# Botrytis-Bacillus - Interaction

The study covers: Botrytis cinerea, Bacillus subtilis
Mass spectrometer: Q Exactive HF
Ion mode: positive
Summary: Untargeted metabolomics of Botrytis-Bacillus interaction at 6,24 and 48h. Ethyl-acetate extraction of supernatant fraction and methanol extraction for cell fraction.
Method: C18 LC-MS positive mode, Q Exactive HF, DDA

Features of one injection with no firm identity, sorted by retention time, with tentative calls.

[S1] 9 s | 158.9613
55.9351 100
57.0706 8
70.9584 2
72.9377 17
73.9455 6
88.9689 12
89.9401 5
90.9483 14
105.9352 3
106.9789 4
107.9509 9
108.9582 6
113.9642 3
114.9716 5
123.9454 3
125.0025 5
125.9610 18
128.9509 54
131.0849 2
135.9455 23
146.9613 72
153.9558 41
Reads as inorganic or metal-containing ion. (p = 0.80)

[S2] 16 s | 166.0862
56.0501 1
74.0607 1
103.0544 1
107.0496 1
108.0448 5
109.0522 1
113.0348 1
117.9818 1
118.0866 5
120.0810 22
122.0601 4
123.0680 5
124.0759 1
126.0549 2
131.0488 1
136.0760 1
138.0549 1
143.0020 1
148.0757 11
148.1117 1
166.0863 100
Mass differences fit H2O to 148.0757, CH2O2 to 120.0810. Likely Phenylalanine, NC(Cc1ccccc1)C(=O)O (C9H11NO2, [M+H]+). (p = 0.71).
Chance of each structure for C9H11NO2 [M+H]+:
- Phenylalanine, NC(Cc1ccccc1)C(=O)O: 0.71
- not listed: 0.29

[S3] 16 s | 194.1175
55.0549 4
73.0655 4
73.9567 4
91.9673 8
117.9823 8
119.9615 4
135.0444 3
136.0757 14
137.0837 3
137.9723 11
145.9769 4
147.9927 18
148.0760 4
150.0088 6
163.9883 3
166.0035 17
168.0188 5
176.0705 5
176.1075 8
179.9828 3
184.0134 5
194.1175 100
Mass differences fit H2O to 176.1075, C2H6O to 148.0760, C3H9N to 135.0444. Main product ions: 176.1075 C11H14NO+, 148.0760 C9H10NO+, 136.0757 C8H10NO+, 135.0444 C8H7O2+, 73.0655 C4H9O+, 55.0549 C4H7+. Tentative composition C11H16NO2+.

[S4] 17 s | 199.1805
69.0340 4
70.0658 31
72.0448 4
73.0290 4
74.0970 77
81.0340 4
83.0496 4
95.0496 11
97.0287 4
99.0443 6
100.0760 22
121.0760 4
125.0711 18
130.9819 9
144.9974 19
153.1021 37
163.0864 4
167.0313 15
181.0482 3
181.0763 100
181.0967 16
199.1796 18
Ion formula C11H23N2O+; adduct and structure open. This scan alone may not settle the call.

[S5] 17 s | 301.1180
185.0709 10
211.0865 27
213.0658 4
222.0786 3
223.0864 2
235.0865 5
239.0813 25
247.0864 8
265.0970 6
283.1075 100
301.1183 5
Mass differences fit H2O to 283.1075. Main product ions: 283.1075 C16H15N2O3+, 211.0865 C13H11N2O+. Tentatively 3,4,5-trihydroxy-1-(9H-pyrido[3,4-b]indol-1-yl)pentan-1-one, O=C(CC(O)C(O)CO)c1nccc2c1[nH]c1ccccc12 (C16H16N2O4, [M+H]+). Likely class: Harmala alkaloids. (p = 0.64).
Chance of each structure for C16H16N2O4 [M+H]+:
- 3,4,5-trihydroxy-1-(9H-pyrido[3,4-b]indol-1-yl)pentan-1-one, O=C(CC(O)C(O)CO)c1nccc2c1[nH]c1ccccc12: 0.64
- 3,4,5-trihydroxy-2-(9H-pyrido[3,4-b]indol-1-yl)pentanal, O=CC(c1nccc2c1[nH]c1ccccc12)C(O)C(O)CO: 0.03
- not listed: 0.33

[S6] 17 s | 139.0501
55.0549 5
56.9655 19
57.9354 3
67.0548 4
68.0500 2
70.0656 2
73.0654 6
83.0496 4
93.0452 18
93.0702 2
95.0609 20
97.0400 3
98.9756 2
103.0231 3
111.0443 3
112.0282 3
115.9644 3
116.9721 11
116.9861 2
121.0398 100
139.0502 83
Mass differences fit H2O to 121.0398, CO2 to 95.0609, CH2O2 to 93.0452. Fragment formulas: 121.0398 C6H5N2O+, 95.0609 C5H7N2+, 93.0452 C5H5N2+, 55.0549 C4H7+. Tentatively Urocanic acid, O=C(O)C=Cc1cnc[nH]1 (C6H6N2O2, [M+H]+). (p = 0.59).
Chance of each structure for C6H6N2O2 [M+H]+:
- Urocanic acid, O=C(O)C=Cc1cnc[nH]1: 0.59
- not listed: 0.41

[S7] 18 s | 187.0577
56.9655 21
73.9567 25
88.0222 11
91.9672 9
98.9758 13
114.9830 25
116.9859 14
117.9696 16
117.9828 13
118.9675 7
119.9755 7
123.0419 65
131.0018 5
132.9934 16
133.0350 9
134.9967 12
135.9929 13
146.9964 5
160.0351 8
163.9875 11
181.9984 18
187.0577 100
Mass differences fit CH2O2 + H2O to 123.0419. Ion formula C6H12NaO5+; adduct and structure open. This ion alone may not settle the call. Much of the strong signal is not assigned to this ion.

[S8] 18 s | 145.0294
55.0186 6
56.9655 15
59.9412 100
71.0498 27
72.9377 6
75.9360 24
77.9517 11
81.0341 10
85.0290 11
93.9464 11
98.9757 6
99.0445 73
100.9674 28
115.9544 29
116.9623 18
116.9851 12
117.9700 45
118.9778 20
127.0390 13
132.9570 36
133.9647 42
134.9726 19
Ion formula C4H10NaO2S+; adduct and structure open. This ion alone may not settle the call. Much of the strong signal is not assigned to this ion.

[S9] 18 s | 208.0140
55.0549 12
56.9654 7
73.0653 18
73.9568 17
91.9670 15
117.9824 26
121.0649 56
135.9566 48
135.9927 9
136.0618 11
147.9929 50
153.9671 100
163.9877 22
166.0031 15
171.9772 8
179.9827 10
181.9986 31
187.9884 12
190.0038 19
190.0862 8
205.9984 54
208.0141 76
Mass differences fit H2O to 190.0038, C2H4 to 179.9827, C2H2O to 166.0031, C2H4O2 to 147.9929. Formula: undetermined. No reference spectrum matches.

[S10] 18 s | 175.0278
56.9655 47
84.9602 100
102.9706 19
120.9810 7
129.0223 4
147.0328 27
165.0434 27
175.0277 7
Reads as calcium adduct ion (CaC5H11O4+). (p = 0.69)

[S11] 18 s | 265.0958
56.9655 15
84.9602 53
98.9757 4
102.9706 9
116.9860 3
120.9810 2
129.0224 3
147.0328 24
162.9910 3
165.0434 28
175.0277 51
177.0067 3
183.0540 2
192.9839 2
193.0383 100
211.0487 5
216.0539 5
Reads as calcium adduct ion (CaC9H21O6+). (p = 0.94)

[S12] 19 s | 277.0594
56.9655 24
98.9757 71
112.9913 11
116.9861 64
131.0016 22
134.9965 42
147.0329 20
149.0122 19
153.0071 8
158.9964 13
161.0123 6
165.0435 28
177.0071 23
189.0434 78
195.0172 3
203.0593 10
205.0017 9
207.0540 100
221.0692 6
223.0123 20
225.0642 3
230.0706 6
Reads as calcium adduct ion (CaC9H17O7+). (p = 0.93)

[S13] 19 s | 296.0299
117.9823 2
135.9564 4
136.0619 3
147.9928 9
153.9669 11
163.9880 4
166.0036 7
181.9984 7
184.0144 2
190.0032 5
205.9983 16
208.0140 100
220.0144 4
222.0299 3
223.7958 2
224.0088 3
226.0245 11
Formula candidates: C5H16NO9P2+ (score 0.21, explains 78%); C7H16KNO7P+ (score 0.19, explains 85%). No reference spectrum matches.

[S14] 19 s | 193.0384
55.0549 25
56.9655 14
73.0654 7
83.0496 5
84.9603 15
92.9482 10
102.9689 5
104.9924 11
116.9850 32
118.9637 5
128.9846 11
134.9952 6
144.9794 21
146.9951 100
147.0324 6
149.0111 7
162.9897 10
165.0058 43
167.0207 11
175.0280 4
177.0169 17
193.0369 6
Reads as calcium adduct ion (CaC6H12NO2Na+). (p = 0.55)

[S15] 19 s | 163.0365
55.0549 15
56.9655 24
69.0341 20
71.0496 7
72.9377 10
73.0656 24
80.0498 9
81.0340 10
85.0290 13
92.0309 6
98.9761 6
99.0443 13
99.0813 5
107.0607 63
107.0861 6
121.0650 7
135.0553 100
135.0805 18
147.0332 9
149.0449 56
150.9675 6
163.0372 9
Ion formula C7H8NaO3+; adduct and structure open. This ion alone may not settle the call. Much of the strong signal is not assigned to this ion.
